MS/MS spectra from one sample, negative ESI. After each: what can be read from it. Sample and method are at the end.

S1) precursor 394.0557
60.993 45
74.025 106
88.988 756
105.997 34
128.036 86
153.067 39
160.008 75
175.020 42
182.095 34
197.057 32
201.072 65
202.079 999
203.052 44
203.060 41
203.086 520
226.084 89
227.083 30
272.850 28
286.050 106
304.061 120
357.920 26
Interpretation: Fragments with one fitting formula: 128.036 C5H6NO3-, 74.025 C2H4NO2-. RT = 5.2 min Energy setting: 30.

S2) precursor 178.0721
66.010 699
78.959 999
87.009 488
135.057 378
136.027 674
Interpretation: Ion formula probably C6H12NO5-. The spectrum may be mixed. RT = 5.2 min Energy setting: 30.

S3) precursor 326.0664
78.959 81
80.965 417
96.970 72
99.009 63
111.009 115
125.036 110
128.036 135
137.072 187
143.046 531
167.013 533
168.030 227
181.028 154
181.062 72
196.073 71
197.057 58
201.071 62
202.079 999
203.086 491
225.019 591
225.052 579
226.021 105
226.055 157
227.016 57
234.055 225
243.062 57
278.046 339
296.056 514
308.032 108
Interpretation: Neutral losses: CH2O to 296.056. Fragments with one fitting formula: 143.046 C5H7N2O3-, 137.072 C7H9N2O-, 128.036 C5H6NO3-, 125.036 C5H5N2O2-, 111.009 C5H3O3-. RT = 5.2 min Energy setting: 30.

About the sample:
MS platform: Thermo Orbitrap Exploris 120
Run type: pooled QC
Sample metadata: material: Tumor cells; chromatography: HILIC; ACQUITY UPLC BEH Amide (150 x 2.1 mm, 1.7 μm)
Dataset: Comparative Untargeted Metabolomics of TIGAR-Knockout and Control HT29 CL.16E Cells
Accession: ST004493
